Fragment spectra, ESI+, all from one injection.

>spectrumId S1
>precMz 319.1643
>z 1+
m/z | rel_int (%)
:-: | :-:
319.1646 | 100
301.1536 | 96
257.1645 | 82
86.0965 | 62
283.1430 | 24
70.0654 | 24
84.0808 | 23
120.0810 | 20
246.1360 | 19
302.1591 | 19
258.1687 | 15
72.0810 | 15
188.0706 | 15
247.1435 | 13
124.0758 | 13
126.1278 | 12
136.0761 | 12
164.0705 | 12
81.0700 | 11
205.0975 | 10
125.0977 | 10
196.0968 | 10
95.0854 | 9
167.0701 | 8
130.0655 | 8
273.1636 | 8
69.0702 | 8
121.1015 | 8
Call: C17H23N2O4+; most likely C17H22N2O4 as [M+H]+. No structure assigned. A better scan would help confirm this. Estimated probability 0.86. Retention time: 159 s.
Peak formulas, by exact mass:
  69.0702 C5H9+
  70.0654 C4H8N+
  72.0810 C4H10N+
  81.0700 C6H9+
  84.0808 C5H10N+
  86.0965 C5H12N+
  95.0854 C7H11+
  120.0810 C8H10N+
  124.0758 C7H10NO+
  126.1278 C8H16N+
  130.0655 C9H8N+
  136.0761 C8H10NO+
  164.0705 C9H10NO2+
  167.0701 C9H11O3+
  188.0706 C11H10NO2+
  196.0968 C10H14NO3+
  205.0975 C11H13N2O2+
  247.1435 C14H19N2O2+ (C3H4O2 lost)
  257.1645 C16H21N2O+ (CH2O3 lost)
  283.1430 C17H19N2O2+ (2 H2O lost)
  301.1536 C17H21N2O3+ (H2O lost)
  319.1646 C17H23N2O4+ (precursor)

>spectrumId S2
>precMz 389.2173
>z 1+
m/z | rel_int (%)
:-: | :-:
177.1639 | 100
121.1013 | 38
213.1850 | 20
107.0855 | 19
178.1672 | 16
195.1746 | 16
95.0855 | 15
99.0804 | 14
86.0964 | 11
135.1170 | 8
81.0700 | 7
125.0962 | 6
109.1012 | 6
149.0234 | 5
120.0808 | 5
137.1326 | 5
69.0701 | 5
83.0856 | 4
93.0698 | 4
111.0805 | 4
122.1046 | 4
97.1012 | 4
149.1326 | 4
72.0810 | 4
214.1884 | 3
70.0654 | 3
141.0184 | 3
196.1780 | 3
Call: Tentative formulas, best first: C20H29N4O4+ (94% of fragment height). Losses from the precursor: C6H8O6 to 213.1850. Low-mass fragments fit 135.1170 C10H15+, 109.1012 C8H13+, 107.0855 C8H11+, 95.0855 C7H11+, 86.0964 C5H12N+, 81.0700 C6H9+. Retention time: 160 s.

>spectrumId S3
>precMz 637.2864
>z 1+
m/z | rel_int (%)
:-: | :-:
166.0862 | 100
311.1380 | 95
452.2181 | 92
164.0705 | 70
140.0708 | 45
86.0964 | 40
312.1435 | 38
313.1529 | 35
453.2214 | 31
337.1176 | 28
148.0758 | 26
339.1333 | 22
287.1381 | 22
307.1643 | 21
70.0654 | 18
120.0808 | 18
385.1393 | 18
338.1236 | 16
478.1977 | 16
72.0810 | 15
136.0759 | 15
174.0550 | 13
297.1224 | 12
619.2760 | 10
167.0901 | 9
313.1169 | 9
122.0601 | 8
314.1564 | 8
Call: Ion formula probably C33H41N4O9+. Estimated probability 0.74. Retention time: 161 s.
Peak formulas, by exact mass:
  70.0654 C4H8N+
  72.0810 C4H10N+
  86.0964 C5H12N+
  120.0808 C8H10N+
  122.0601 C7H8NO+
  136.0759 C8H10NO+
  140.0708 C7H10NO2+
  148.0758 C9H10NO+
  164.0705 C9H10NO2+
  166.0862 C9H12NO2+
  174.0550 C10H8NO2+
  287.1381 C16H19N2O3+
  297.1224 C17H17N2O3+
  307.1643 C16H23N2O4+
  311.1380 C18H19N2O3+
  337.1176 C19H17N2O4+
  338.1236 C16H20NO7+
  339.1333 C19H19N2O4+
  385.1393 C20H21N2O6+
  452.2181 C25H30N3O5+
  478.1977 C26H28N3O6+
  619.2760 C33H39N4O8+ (H2O lost)

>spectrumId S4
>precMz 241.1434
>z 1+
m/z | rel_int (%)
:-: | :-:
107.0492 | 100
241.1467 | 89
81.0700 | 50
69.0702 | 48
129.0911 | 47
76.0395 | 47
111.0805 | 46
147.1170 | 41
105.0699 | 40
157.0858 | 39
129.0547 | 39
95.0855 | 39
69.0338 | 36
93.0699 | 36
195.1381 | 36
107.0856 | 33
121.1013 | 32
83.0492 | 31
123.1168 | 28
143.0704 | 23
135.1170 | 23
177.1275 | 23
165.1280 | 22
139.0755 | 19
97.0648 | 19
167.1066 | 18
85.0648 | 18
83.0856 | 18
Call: Losses from the precursor: CH2O2 to 195.1381, CH2O2 + H2O to 177.1275, C6H10O4 to 95.0855. Low-mass fragments fit 147.1170 C11H15+, 135.1170 C10H15+, 123.1168 C9H15+, 107.0856 C8H11+, 105.0699 C8H9+, 95.0855 C7H11+, 93.0699 C7H9+, 83.0856 C6H11+, 81.0700 C6H9+, 76.0395 C2H6NO2+, 69.0702 C5H9+. Retention time: 162 s.

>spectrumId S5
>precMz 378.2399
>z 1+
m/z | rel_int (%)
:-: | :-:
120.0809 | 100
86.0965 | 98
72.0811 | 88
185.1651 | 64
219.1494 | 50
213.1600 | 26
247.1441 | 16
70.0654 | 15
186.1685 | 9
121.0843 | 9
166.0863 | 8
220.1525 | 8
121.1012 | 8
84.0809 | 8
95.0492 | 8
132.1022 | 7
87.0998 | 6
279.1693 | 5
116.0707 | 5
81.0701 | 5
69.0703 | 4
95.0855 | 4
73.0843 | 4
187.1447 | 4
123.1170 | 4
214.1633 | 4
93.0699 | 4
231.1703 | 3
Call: [M+H]+ of C20H31N3O4; a weak lead is Val-Ile-Phe, CCC(C)C(NC(=O)C(N)C(C)C)C(=O)NC(Cc1ccccc1)C(=O)O or something close to it. Class: Polypeptides. Estimated probability 0.52. Retention time: 163 s.
Structure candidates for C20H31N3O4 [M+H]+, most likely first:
  Val-Leu-Phe, CC(C)CC(NC(=O)C(N)C(C)C)C(=O)NC(Cc1ccccc1)C(=O)O 0.19
  Val-Ile-Phe, CCC(C)C(NC(=O)C(N)C(C)C)C(=O)NC(Cc1ccccc1)C(=O)O 0.08
  not listed 0.73
Peak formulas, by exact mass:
  70.0654 C4H8N+
  72.0811 C4H10N+
  81.0701 C6H9+
  84.0809 C5H10N+
  86.0965 C5H12N+
  95.0492 C6H7O+
  116.0707 C5H10NO2+
  120.0809 C8H10N+
  132.1022 C6H14NO2+
  166.0863 C9H12NO2+
  185.1651 C10H21N2O+
  213.1600 C11H21N2O2+
  219.1494 C13H19N2O+
  247.1441 C14H19N2O2+
  279.1693 C15H23N2O3+ (C5H9NO lost)

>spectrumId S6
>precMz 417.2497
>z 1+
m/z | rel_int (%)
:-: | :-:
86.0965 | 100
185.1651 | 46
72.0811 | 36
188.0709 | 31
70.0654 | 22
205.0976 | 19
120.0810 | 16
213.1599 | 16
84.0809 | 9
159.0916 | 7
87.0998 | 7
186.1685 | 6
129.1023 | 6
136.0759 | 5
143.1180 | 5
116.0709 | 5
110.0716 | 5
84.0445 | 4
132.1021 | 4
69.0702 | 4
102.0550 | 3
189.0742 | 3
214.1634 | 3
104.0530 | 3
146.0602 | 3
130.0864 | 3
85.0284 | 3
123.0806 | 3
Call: [M+H]+ of C22H32N4O4; a weak lead is CCC(C)C(N)C(=O)NC(C(=O)NC(Cc1c[nH]c2ccccc12)C(=O)O)C(C)C or something close to it. Class: Polypeptides. Estimated probability 0.53. Retention time: 163 s.
Structure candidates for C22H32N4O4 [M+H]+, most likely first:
  CCC(C)C(N)C(=O)NC(C(=O)NC(Cc1c[nH]c2ccccc12)C(=O)O)C(C)C 0.15
  CCC(C)C(NC(=O)C(N)C(C)C)C(=O)NC(Cc1c[nH]c2ccccc12)C(=O)O 0.08
  CC(C)CC(N)C(=O)NC(C(=O)NC(Cc1c[nH]c2ccccc12)C(=O)O)C(C)C 0.08
  not listed 0.69
Peak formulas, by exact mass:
  70.0654 C4H8N+
  72.0811 C4H10N+
  84.0445 C4H6NO+
  84.0809 C5H10N+
  86.0965 C5H12N+
  110.0716 C5H8N3+
  116.0709 C5H10NO2+
  120.0810 C8H10N+
  129.1023 C6H13N2O+
  136.0759 C8H10NO+
  143.1180 C7H15N2O+
  159.0916 C10H11N2+
  185.1651 C10H21N2O+
  188.0709 C11H10NO2+
  205.0976 C11H13N2O2+
  213.1599 C11H21N2O2+

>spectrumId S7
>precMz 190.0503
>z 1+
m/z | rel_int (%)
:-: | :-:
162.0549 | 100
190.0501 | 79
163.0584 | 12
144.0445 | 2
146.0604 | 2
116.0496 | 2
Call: [M+H]+ of C10H7NO3, probably Kynurenic acid, O=C(O)c1cc(=O)c2ccccc2[nH]1. Class: Quinolines and derivatives. Estimated probability 0.79. Retention time: 164 s.
Structure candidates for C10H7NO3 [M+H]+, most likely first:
  Kynurenic acid, O=C(O)c1cc(=O)c2ccccc2[nH]1 0.79
  8-hydroxy-2-quinolinecarboxylic acid, O=C(O)c1ccc2cccc(O)c2n1 0.05
  not listed 0.16
Peak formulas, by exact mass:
  162.0549 C9H8NO2+ (CO lost)
  190.0501 C10H8NO3+ (precursor)

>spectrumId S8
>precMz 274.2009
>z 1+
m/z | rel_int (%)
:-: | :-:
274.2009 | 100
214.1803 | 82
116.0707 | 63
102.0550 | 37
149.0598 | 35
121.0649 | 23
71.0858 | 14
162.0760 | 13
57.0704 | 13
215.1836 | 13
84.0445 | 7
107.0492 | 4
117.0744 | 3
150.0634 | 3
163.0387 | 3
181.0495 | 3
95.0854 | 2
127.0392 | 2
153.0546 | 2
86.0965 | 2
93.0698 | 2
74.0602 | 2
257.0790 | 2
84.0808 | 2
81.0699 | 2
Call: C14H28NO4+; most likely C14H27NO4 as [M+H]+. No structure assigned. Class: Carboxylic acids and derivatives. Estimated probability 0.86. Retention time: 165 s.
Peak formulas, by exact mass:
  57.0704 C4H9+
  71.0858 C5H11+
  84.0445 C4H6NO+
  102.0550 C4H8NO2+
  107.0492 C7H7O+
  116.0707 C5H10NO2+
  121.0649 C8H9O+
  149.0598 C9H9O2+
  162.0760 C6H12NO4+
  214.1803 C12H24NO2+ (C2H4O2 lost)
  274.2009 C14H28NO4+ (precursor)

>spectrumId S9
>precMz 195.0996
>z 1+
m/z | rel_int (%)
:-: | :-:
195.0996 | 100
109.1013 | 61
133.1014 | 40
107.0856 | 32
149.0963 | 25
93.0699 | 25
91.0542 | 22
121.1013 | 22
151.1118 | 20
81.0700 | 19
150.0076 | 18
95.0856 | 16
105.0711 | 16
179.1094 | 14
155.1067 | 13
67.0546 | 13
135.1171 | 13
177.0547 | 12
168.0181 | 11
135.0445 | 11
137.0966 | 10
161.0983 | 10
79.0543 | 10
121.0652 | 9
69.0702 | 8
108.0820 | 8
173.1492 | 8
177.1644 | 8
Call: Low-mass fragments fit 109.1013 C8H13+, 95.0856 C7H11+, 93.0699 C7H9+, 91.0542 C7H7+, 81.0700 C6H9+, 69.0702 C5H9+, 67.0546 C5H7+. Commonly read as 91.0542 (benzyl or tropylium), though other structures fit. Retention time: 167 s.

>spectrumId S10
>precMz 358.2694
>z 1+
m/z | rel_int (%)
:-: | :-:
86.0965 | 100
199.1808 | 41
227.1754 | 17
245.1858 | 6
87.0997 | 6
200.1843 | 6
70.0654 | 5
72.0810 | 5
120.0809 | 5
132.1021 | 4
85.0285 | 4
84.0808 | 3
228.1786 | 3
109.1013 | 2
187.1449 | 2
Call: C18H36N3O4+; most likely C18H35N3O4 as [M+H]+. No structure assigned. Estimated probability 0.97. Retention time: 167 s.
Structure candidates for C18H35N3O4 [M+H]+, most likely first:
  Leu-leu-leu, CC(C)CC(N)C(=O)NC(CC(C)C)C(=O)NC(CC(C)C)C(=O)O 0.15
  Ile-Ile-Ile, CCC(C)C(N)C(=O)NC(C(=O)NC(C(=O)O)C(C)CC)C(C)CC 0.04
  not listed 0.81
Peak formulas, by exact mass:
  70.0654 C4H8N+
  72.0810 C4H10N+
  86.0965 C5H12N+
  120.0809 C8H10N+
  199.1808 C11H23N2O+
  227.1754 C12H23N2O2+
  245.1858 C12H25N2O3+

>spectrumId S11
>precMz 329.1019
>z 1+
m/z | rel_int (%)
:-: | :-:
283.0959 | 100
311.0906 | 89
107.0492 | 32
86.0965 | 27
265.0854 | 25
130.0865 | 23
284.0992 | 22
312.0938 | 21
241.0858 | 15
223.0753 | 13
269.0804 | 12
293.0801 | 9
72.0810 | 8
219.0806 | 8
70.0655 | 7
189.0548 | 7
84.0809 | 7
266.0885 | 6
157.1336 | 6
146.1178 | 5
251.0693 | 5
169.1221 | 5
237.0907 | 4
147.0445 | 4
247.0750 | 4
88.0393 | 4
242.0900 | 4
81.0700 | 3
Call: Losses from the precursor: H2O to 311.0906, CH2O2 to 283.0959, C2H4O2 to 269.0804, CH2O2 + H2O to 265.0854. Low-mass fragments fit 86.0965 C5H12N+, 84.0809 C5H10N+, 72.0810 C4H10N+, 70.0655 C4H8N+. Commonly read as 86.0965 (leucine or isoleucine immonium), though other structures fit. Retention time: 167 s.

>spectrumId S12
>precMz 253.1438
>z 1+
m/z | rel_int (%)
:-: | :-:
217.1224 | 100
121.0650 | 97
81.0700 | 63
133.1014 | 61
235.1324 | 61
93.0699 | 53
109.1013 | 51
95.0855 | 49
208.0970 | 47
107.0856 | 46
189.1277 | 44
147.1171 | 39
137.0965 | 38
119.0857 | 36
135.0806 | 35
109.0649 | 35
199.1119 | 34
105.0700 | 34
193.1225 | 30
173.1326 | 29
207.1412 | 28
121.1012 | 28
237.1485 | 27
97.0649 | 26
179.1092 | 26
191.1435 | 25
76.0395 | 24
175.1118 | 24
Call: Losses from the precursor: H2O to 235.1324, 2 H2O to 217.1224, CH2O2 + H2O to 189.1277, C6H10O4 to 107.0856. Low-mass fragments fit 173.1326 C13H17+, 147.1171 C11H15+, 133.1014 C10H13+, 119.0857 C9H11+, 109.1013 C8H13+, 107.0856 C8H11+, 105.0700 C8H9+, 95.0855 C7H11+, 93.0699 C7H9+, 81.0700 C6H9+, 76.0395 C2H6NO2+. Retention time: 167 s.

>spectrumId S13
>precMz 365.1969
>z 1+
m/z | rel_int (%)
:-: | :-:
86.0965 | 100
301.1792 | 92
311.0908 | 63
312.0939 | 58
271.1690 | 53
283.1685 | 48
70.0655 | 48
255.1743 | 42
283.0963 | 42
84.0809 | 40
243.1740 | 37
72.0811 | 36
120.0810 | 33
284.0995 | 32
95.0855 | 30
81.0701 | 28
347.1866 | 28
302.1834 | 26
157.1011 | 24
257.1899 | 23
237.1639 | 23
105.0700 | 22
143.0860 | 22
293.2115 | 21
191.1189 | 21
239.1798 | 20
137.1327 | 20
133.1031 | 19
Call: Losses from the precursor: H2O to 347.1866. Low-mass fragments fit 157.1011 C12H13+, 143.0860 C11H11+, 137.1327 C10H17+, 120.0810 C8H10N+, 105.0700 C8H9+, 95.0855 C7H11+, 86.0965 C5H12N+, 84.0809 C5H10N+, 81.0701 C6H9+, 72.0811 C4H10N+, 70.0655 C4H8N+. Commonly read as 120.0810 (phenylalanine immonium), 86.0965 (leucine or isoleucine immonium), 84.0809 (lysine or pipecolate immonium), though other structures fit. Retention time: 168 s.

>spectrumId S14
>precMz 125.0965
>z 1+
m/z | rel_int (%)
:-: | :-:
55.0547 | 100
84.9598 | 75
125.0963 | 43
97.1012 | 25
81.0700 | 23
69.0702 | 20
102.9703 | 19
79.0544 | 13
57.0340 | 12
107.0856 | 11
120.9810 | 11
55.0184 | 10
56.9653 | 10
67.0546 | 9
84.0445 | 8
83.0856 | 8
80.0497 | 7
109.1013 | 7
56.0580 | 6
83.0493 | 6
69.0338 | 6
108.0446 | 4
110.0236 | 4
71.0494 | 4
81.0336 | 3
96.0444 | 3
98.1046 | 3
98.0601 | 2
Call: C8H13O+; most likely C8H12O as [M+H]+. No structure assigned. Estimated probability 0.77. Retention time: 169 s.
Peak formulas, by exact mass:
  55.0184 C3H3O+ (C5H10 lost)
  55.0547 C4H7+ (C4H6O lost)
  57.0340 C3H5O+ (C5H8 lost)
  67.0546 C5H7+ (C3H6O lost)
  69.0338 C4H5O+ (C4H8 lost)
  69.0702 C5H9+ (C3H4O lost)
  79.0544 C6H7+ (C2H6O lost)
  81.0700 C6H9+ (C2H4O lost)
  83.0493 C5H7O+ (C3H6 lost)
  83.0856 C6H11+ (C2H2O lost)
  97.1012 C7H13+ (CO lost)
  107.0856 C8H11+ (H2O lost)
  125.0963 C8H13O+ (precursor)

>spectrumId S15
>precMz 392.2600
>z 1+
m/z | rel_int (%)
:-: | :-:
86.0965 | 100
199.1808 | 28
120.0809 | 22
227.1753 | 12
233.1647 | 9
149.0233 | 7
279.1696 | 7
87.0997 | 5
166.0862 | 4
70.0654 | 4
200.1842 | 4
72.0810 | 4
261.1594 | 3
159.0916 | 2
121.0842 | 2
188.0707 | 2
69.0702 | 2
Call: Low-mass fragments fit 120.0809 C8H10N+, 86.0965 C5H12N+. Commonly read as 120.0809 (phenylalanine immonium), 86.0965 (leucine or isoleucine immonium), though other structures fit. Retention time: 170 s.

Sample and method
Organism: Mus musculus
MS platform: Q Exactive
Study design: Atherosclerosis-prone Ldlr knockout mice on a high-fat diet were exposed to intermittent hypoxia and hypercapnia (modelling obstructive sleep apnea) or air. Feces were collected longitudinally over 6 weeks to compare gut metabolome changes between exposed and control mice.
Genotype: Ldlr knockout
Time: age 10 weeks
Health: obstructive sleep apnea model
Method: RPLC positive mode Q Exactive
Material: feces
Medium: high-fat diet
Treatment: intermittent hypoxia and hypercapnia
Dataset: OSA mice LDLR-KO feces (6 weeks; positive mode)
